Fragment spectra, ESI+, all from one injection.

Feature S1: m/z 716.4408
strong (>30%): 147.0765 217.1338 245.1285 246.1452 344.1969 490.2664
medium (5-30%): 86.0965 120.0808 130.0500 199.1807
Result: Best ion formula, uncertain: C31H67NNaO15+. This ion alone may not settle the call. Retention time: 180 s.

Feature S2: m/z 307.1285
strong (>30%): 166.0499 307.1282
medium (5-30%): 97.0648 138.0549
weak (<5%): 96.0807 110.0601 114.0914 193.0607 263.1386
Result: Formula candidates: C15H19N2O5+ 0.79. Top candidate: [M+H]+ of C15H18N2O5. If C15H19N2O5+: assigned ions: 263.1386 C14H19N2O3+, 166.0499 C8H8NO3+, 138.0549 C7H8NO2+, 110.0601 C6H8NO+, 97.0648 C6H9O+. Retention time: 180 s.

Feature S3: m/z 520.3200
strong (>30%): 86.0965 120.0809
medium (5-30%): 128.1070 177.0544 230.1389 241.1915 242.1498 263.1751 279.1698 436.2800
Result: Best ion formula, uncertain: C24H46N3O9+. This ion alone may not settle the call. Estimated probability 0.59. Retention time: 181 s.
Peak formulas, by exact mass: 436.2800 C23H38N3O5+ (CH8O4 lost); 279.1698 C15H23N2O3+; 263.1751 C15H23N2O2+; 242.1498 C11H20N3O3+; 241.1915 C13H25N2O2+; 230.1389 C11H20NO4+; 177.0544 C10H9O3+; 128.1070 C7H14NO+; 120.0809 C8H10N+; 86.0965 C5H12N+

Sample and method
Sample origin: Zea mays, Bacillus subtilis
Acquired on: Q-Exactive
Preparation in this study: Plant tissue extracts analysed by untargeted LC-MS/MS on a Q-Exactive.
Time: time point T2
Material: seed
Data set: Corn Time Laps II
Tags: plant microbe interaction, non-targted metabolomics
